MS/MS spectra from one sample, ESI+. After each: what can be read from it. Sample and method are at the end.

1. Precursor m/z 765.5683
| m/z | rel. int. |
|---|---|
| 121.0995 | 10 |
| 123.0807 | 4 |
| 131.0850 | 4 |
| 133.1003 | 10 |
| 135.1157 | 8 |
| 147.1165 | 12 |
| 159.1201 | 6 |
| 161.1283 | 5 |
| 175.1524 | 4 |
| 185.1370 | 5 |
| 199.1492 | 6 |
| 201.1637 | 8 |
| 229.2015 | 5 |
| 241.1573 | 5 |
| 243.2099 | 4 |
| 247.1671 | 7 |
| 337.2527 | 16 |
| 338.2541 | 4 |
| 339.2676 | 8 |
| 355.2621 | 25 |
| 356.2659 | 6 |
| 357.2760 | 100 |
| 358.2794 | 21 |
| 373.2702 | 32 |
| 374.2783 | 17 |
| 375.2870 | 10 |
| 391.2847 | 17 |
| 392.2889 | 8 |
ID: Tentative composition C48H77O7+. Estimated probability 0.76. Elutes at 230 s.
Assigned peaks: m/z 121.0995 C9H13+ | m/z 123.0807 C8H11O+ | m/z 131.0850 C10H11+ | m/z 133.1003 C10H13+ | m/z 135.1157 C10H15+ | m/z 147.1165 C11H15+ | m/z 201.1637 C15H21+ | m/z 241.1573 C17H21O+ | m/z 243.2099 C18H27+ | m/z 247.1671 C16H23O2+ | m/z 337.2527 C24H33O+ | m/z 339.2676 C24H35O+ | m/z 355.2621 C24H35O2+ | m/z 357.2760 C24H37O2+ | m/z 373.2702 C24H37O3+ | m/z 374.2783 C24H38O3+• | m/z 375.2870 C24H39O3+ | m/z 391.2847 C24H39O4+

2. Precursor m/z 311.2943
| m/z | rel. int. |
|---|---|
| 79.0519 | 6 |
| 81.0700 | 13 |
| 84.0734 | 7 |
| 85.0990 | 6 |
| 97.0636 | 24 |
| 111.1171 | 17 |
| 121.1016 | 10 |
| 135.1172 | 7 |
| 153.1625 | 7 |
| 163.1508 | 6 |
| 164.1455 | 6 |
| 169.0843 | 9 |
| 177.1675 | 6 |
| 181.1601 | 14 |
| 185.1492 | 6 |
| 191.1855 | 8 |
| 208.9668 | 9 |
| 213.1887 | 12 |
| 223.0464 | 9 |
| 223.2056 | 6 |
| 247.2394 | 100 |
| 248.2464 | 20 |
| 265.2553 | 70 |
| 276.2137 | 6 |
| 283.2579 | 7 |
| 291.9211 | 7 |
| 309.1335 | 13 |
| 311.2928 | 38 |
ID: C20H39O2+; most likely C20H38O2 as [M+H]+. No structure assigned. Estimated probability 0.77. Elutes at 413 s.
Assigned peaks: m/z 81.0700 C6H9+ | m/z 97.0636 C6H9O+ | m/z 111.1171 C8H15+ | m/z 121.1016 C9H13+ | m/z 135.1172 C10H15+ | m/z 153.1625 C11H21+ | m/z 223.2056 C15H27O+ loss of C5H12O | m/z 247.2394 C18H31+ loss of C2H8O2 | m/z 311.2928 C20H39O2+ precursor

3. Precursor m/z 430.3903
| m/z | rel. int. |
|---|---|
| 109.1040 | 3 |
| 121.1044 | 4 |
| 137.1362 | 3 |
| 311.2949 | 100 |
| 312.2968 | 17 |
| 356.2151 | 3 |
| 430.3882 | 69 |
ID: Ion formula C25H52NO4+; adduct and structure open. This scan alone may not settle the call. Estimated probability 0.96. Elutes at 355 s.
Assigned peaks: m/z 311.2949 C20H39O2+ | m/z 430.3882 C25H52NO4+ precursor
Chance of each structure for C25H52NO4 [M]+: bis(2-hydroxyethyl)-methyl-(2-octadecanoyloxyethyl)azanium, CCCCCCCCCCCCCCCCCC(=O)OCC[N+](C)(CCO)CCO (0.35) | none of these (0.65)

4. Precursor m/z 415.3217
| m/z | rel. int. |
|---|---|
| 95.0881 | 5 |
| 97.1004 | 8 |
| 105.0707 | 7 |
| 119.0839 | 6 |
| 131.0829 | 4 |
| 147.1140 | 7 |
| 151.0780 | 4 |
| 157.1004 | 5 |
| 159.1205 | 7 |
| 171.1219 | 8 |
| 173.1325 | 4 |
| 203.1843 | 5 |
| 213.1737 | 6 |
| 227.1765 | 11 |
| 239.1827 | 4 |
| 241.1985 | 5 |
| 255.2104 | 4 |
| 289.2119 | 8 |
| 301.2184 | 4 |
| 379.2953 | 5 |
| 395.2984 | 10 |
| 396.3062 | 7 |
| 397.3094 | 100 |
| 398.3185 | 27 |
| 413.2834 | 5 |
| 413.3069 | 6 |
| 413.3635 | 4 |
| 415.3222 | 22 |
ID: [M+H-2H2O]+ of C27H46O5; a weak lead is trihydroxycholestanoic acid, CC(CCCC(C)C1CCC2C3C(O)CC4CC(O)CCC4(C)C3CC(O)C12C)C(=O)O or something close to it. This scan alone may not settle the call. Estimated probability 0.70. Elutes at 256 s.
Assigned peaks: m/z 97.1004 C7H13+ | m/z 105.0707 C8H9+ | m/z 119.0839 C9H11+ | m/z 157.1004 C12H13+ | m/z 173.1325 C13H17+ | m/z 255.2104 C19H27+ | m/z 379.2953 C27H39O+ loss of 2 H2O | m/z 397.3094 C27H41O2+ loss of H2O | m/z 398.3185 C27H42O2+• | m/z 415.3222 C27H43O3+ precursor
Chance of each structure for C27H46O5 [M+H-2H2O]+: trihydroxycholestanoic acid, CC(CCCC(C)C1CCC2C3C(O)CC4CC(O)CCC4(C)C3CC(O)C12C)C(=O)O (0.22) | 1beta,3alpha,7alpha-trihydroxy-5beta-cholestan-26-oic acid, CC(CCCC(C)C1CCC2C3C(O)CC4CC(O)CC(O)C4(C)C3CCC12C)C(=O)O (0.03) | CCC1C(O)C2C(CC(O)C3(C)C(C(C)CC(C)C(=O)O)CCC23)C2(C)CCC(O)CC12 (0.03) | none of these (0.72)

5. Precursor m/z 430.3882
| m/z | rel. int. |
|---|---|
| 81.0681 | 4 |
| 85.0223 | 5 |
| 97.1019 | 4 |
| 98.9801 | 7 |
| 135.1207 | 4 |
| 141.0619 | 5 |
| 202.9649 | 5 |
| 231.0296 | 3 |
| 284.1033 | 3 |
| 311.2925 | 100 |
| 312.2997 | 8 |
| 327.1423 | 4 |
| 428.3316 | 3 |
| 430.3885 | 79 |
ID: Tentative composition C25H52NO4+. Estimated probability 0.75. Elutes at 357 s.
Assigned peaks: m/z 311.2925 C20H39O2+ | m/z 430.3885 C25H52NO4+ precursor

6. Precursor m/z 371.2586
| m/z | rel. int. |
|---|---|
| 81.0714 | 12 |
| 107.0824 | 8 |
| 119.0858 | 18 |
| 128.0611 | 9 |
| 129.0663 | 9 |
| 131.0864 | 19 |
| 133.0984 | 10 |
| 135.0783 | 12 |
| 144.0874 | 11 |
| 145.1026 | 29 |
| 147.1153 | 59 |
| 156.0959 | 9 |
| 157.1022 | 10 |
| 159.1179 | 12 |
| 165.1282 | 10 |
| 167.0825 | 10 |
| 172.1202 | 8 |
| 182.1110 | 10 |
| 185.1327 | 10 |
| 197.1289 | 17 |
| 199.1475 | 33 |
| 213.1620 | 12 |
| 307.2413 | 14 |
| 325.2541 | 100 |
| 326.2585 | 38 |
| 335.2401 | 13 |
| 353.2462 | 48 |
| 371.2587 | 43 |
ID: Ion formula C24H35O3+; adduct and structure open. This scan alone may not settle the call. Elutes at 237 s.

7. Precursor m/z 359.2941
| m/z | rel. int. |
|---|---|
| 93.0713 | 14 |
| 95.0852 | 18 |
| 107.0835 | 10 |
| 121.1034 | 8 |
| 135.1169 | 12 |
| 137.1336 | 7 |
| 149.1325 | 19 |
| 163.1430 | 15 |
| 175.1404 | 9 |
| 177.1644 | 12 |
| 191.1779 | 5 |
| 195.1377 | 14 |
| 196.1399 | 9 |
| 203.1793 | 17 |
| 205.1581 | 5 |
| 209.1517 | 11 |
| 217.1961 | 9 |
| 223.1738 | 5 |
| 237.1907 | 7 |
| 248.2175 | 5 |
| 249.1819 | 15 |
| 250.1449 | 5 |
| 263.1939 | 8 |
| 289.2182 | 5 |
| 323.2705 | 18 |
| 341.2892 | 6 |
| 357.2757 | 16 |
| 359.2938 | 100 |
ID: Ion formula C24H39O2+; adduct and structure open. Elutes at 304 s.

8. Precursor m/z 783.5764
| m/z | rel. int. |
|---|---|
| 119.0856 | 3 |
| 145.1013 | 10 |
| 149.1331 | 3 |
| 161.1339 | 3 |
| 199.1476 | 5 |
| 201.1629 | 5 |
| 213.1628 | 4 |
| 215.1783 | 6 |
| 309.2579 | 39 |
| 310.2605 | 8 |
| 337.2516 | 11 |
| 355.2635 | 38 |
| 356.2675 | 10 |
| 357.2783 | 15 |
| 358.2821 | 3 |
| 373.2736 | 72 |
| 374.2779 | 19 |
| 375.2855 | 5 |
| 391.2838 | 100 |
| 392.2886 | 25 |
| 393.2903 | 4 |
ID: [M+H]+ of C48H78O8; a weak lead is CC(CCC(=O)O)C1CCC2C3C(O)CC4CC(OC(=O)CCC(C)C5CCC6C7C(O)CC8CC(O)CCC8(C)C7CC(O)C56C)CCC4(C)C3CCC12C or something close to it. This scan alone may not settle the call. Estimated probability 0.50. Elutes at 231 s.
Assigned peaks: m/z 145.1013 C11H13+ | m/z 199.1476 C15H19+ | m/z 201.1629 C15H21+ | m/z 215.1783 C16H23+ | m/z 309.2579 C23H33+ | m/z 337.2516 C24H33O+ | m/z 355.2635 C24H35O2+ | m/z 357.2783 C24H37O2+ | m/z 373.2736 C24H37O3+ | m/z 375.2855 C24H39O3+ | m/z 391.2838 C24H39O4+
Chance of each structure for C48H78O8 [M+H]+: CC(CCC(=O)O)C1CCC2C3C(O)CC4CC(OC(=O)CCC(C)C5CCC6C7C(O)CC8CC(O)CCC8(C)C7CC(O)C56C)CCC4(C)C3CCC12C (0.27) | CC(CCC(=O)OC1CCC2(C)C(C1)CC(O)C1C2CC(O)C2(C)C(C(C)CCC(=O)O)CCC12)C1CCC2C3CCC4CC(O)CCC4(C)C3CC(O)C12C (0.07) | CC(CCC(=O)OC1CCC2(C)C(C1)CC(O)C1C2CC(O)C2(C)C(C(C)CCC(=O)O)CCC12)C1CCC2C3C(O)CC4CC(O)CCC4(C)C3CCC12C (0.05) | none of these (0.61)

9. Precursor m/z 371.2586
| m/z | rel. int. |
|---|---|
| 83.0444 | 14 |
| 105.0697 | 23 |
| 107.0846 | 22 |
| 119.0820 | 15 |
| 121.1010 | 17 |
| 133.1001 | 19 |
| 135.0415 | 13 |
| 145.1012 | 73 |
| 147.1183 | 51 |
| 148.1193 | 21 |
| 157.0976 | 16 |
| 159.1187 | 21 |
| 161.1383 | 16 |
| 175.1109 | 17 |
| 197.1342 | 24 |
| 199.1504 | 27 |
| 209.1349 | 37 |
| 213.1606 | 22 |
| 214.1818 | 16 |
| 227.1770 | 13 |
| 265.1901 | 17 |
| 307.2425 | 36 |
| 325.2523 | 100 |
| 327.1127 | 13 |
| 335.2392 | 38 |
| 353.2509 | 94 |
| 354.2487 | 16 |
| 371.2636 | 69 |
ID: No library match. Ranked ion formulas (unconfirmed): C21H39O3S+, score 0.13. Mass differences fit CH2O2 to 325.2523, CH2O2 + H2O to 307.2425. By mass alone: 161.1383 C6H17N4O+, 145.1012 C11H13+, 121.1010 C9H13+, 105.0697 C8H9+. Elutes at 237 s.

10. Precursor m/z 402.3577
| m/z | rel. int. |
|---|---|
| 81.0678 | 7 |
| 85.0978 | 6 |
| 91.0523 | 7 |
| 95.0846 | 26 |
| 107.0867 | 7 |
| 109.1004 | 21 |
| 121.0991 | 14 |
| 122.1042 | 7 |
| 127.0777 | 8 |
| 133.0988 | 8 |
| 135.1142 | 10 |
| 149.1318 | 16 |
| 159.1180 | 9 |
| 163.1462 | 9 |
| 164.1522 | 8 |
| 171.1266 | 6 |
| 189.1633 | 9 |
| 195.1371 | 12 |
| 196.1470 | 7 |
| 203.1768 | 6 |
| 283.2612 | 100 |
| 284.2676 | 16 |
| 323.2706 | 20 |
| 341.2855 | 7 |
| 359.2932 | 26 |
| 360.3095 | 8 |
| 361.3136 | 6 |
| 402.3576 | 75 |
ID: [M]+ of C23H48NO4; a weak lead is 2-hexadecanoyloxyethyl-bis(2-hydroxyethyl)-methylazanium, CCCCCCCCCCCCCCCC(=O)OCC[N+](C)(CCO)CCO or something close to it. This scan alone may not settle the call. Estimated probability 0.64. Elutes at 310 s.
Assigned peaks: m/z 95.0846 C7H11+ | m/z 109.1004 C8H13+ | m/z 149.1318 C11H17+ | m/z 189.1633 C14H21+ | m/z 195.1371 C12H19O2+ | m/z 283.2612 C18H35O2+ | m/z 360.3095 C20H42NO4+ loss of C3H6 | m/z 402.3576 C23H48NO4+ precursor
Chance of each structure: 2-hexadecanoyloxyethyl-bis(2-hydroxyethyl)-methylazanium, CCCCCCCCCCCCCCCC(=O)OCC[N+](C)(CCO)CCO as [M]+ (0.64) | 2-[2-[2-(methylamino)ethoxy]ethoxy]ethyl hexadecanoate, CCCCCCCCCCCCCCCC(=O)OCCOCCOCCNC as [M+H]+ (0.03) | none of these (0.33)

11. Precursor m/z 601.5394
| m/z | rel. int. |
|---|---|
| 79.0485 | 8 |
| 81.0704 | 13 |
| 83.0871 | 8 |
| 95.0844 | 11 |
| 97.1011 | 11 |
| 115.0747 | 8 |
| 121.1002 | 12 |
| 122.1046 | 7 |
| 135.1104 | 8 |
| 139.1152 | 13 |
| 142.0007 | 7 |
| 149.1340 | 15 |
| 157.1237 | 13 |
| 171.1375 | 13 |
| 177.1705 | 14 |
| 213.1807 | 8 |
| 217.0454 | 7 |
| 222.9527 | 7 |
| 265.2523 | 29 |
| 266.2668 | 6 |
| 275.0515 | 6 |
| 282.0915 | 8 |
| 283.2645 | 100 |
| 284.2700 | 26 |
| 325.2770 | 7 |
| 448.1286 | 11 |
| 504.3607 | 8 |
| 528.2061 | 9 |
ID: Tentative composition C36H73O6+. Elutes at 327 s.

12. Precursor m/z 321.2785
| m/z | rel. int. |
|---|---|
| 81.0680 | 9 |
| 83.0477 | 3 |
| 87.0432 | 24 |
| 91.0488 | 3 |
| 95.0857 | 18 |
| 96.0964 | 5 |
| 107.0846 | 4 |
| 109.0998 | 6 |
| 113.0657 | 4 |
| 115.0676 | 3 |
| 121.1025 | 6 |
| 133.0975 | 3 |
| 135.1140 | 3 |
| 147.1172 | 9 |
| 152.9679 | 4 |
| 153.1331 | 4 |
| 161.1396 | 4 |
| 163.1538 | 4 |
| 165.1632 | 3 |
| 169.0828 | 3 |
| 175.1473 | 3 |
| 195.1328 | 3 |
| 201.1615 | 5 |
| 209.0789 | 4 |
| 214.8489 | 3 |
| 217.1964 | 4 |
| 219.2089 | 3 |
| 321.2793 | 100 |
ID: Ion formula C21H37O2+; adduct and structure open. Elutes at 351 s.

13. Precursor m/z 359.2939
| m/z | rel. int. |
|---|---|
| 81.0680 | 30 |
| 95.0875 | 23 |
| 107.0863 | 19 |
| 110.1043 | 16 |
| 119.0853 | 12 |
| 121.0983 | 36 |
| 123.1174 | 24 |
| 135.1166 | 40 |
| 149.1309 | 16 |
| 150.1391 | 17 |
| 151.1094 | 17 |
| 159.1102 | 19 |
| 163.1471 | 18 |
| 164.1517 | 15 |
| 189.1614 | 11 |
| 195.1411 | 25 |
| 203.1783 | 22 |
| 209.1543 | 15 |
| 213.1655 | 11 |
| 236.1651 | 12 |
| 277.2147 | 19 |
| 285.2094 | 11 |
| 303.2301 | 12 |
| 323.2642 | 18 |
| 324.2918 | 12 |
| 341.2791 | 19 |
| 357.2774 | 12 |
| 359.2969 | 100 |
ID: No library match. No confident formula. Mass differences fit C4H8 to 303.2301. By mass alone: 163.1471 C12H19+, 135.1166 C10H15+, 123.1174 C9H15+, 119.0853 C9H11+, 107.0863 C8H11+. Elutes at 304 s.

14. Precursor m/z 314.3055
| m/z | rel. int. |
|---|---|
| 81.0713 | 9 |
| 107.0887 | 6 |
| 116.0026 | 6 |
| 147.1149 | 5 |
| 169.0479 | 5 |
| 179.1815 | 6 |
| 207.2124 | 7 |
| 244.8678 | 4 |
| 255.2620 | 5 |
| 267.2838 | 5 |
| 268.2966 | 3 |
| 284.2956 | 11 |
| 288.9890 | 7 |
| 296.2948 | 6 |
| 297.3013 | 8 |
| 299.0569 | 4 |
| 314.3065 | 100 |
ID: Tentative composition C19H40NO2+. Elutes at 300 s.

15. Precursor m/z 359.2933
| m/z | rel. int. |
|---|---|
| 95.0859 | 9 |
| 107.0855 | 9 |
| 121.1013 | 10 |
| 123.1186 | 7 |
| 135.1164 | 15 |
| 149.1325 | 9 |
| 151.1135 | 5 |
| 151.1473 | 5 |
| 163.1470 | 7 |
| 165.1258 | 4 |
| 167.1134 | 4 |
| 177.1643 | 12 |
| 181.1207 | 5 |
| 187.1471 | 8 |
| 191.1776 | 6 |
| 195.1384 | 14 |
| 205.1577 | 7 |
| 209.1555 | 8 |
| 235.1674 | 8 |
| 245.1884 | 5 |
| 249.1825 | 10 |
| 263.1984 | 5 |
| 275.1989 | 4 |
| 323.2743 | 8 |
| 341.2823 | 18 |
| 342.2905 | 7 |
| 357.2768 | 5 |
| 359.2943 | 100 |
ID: Ion formula C24H39O2+; adduct and structure open. This scan alone may not settle the call. Estimated probability 0.97. Elutes at 310 s.
Assigned peaks: m/z 95.0859 C7H11+ | m/z 107.0855 C8H11+ | m/z 121.1013 C9H13+ | m/z 135.1164 C10H15+ | m/z 149.1325 C11H17+ | m/z 151.1473 C11H19+ | m/z 163.1470 C12H19+ | m/z 165.1258 C11H17O+ | m/z 177.1643 C13H21+ | m/z 181.1207 C11H17O2+ | m/z 187.1471 C14H19+ | m/z 191.1776 C14H23+ | m/z 195.1384 C12H19O2+ | m/z 205.1577 C14H21O+ | m/z 235.1674 C15H23O2+ | m/z 245.1884 C17H25O+ | m/z 249.1825 C16H25O2+ | m/z 263.1984 C17H27O2+ loss of C7H12 | m/z 275.1989 C18H27O2+ loss of C6H12 | m/z 323.2743 C24H35+ loss of 2 H2O | m/z 341.2823 C24H37O+ loss of H2O | m/z 342.2905 C24H38O+• | m/z 359.2943 C24H39O2+ precursor

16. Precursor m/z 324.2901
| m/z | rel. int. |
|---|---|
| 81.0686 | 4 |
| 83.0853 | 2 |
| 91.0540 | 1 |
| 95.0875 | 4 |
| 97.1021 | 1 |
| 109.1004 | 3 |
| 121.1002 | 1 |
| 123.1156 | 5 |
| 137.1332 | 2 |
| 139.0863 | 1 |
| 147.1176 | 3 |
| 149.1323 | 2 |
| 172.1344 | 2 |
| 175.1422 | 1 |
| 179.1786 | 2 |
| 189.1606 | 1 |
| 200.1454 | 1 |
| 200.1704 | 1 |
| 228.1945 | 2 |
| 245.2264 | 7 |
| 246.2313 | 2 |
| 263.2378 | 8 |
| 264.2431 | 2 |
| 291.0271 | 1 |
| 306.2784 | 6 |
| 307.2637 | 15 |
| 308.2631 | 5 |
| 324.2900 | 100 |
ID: C20H38NO2+; most likely C20H37NO2 as [M+H]+. No structure assigned. Estimated probability 0.90. Elutes at 329 s.
Assigned peaks: m/z 81.0686 C6H9+ | m/z 83.0853 C6H11+ | m/z 91.0540 C7H7+ | m/z 97.1021 C7H13+ | m/z 109.1004 C8H13+ | m/z 121.1002 C9H13+ | m/z 123.1156 C9H15+ | m/z 137.1332 C10H17+ | m/z 149.1323 C11H17+ | m/z 179.1786 C13H23+ | m/z 228.1945 C13H26NO2+ loss of C7H12 | m/z 245.2264 C18H29+ loss of C2H9NO2 | m/z 263.2378 C18H31O+ loss of C2H7NO | m/z 306.2784 C20H36NO+ loss of H2O | m/z 307.2637 C20H35O2+ loss of NH3 | m/z 324.2900 C20H38NO2+ precursor

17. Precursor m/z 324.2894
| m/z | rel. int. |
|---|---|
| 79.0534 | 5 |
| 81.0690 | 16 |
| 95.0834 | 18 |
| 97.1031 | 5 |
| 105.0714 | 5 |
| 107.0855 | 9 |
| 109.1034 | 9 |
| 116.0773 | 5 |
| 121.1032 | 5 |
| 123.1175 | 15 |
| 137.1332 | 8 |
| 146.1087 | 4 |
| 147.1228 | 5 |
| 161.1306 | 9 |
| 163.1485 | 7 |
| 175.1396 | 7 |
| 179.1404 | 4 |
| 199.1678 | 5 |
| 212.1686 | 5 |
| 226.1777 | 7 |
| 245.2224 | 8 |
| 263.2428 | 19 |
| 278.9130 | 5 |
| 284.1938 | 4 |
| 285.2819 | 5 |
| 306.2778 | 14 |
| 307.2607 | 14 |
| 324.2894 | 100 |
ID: C20H38NO2+; most likely C20H37NO2 as [M+H]+. No structure assigned. Elutes at 330 s.

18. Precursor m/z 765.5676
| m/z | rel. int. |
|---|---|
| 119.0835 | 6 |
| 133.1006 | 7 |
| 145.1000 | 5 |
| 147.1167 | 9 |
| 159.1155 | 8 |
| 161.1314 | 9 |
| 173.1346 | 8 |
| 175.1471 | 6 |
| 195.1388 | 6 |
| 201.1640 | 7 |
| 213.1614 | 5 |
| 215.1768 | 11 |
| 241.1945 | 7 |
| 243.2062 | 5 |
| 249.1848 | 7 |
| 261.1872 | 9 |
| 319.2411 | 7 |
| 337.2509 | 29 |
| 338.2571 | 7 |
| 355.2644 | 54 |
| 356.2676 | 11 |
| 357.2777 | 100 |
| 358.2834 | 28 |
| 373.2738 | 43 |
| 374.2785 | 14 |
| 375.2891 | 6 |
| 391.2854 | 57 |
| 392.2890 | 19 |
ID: Tentative composition C48H77O7+. Estimated probability 0.76. Elutes at 229 s.
Assigned peaks: m/z 133.1006 C10H13+ | m/z 145.1000 C11H13+ | m/z 147.1167 C11H15+ | m/z 159.1155 C12H15+ | m/z 161.1314 C12H17+ | m/z 175.1471 C13H19+ | m/z 201.1640 C15H21+ | m/z 213.1614 C16H21+ | m/z 241.1945 C18H25+ | m/z 249.1848 C16H25O2+ | m/z 319.2411 C24H31+ | m/z 337.2509 C24H33O+ | m/z 355.2644 C24H35O2+ | m/z 357.2777 C24H37O2+ | m/z 373.2738 C24H37O3+ | m/z 375.2891 C24H39O3+ | m/z 391.2854 C24H39O4+

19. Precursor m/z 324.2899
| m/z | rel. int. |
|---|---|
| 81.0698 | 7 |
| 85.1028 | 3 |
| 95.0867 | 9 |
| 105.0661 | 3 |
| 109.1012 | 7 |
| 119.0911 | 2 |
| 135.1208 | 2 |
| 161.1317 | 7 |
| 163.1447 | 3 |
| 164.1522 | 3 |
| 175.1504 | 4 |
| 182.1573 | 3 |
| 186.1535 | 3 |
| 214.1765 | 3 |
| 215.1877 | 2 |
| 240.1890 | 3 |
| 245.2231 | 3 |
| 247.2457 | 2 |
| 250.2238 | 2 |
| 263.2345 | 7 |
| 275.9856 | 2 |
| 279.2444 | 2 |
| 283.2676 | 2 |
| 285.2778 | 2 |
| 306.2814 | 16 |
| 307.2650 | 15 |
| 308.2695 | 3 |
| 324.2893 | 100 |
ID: Ion formula C20H38NO2+; adduct and structure open. Elutes at 328 s.

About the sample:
Species: Homo sapiens
Instrument: maXis
Study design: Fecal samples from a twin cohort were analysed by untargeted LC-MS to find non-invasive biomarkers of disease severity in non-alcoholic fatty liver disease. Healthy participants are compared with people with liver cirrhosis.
This injection: clinical group: liver cirrhosis; method: reverse phase C18, ESI positive, maXis II; extract: methanol-water (1:1); material: feces
Data set: twin study
MassIVE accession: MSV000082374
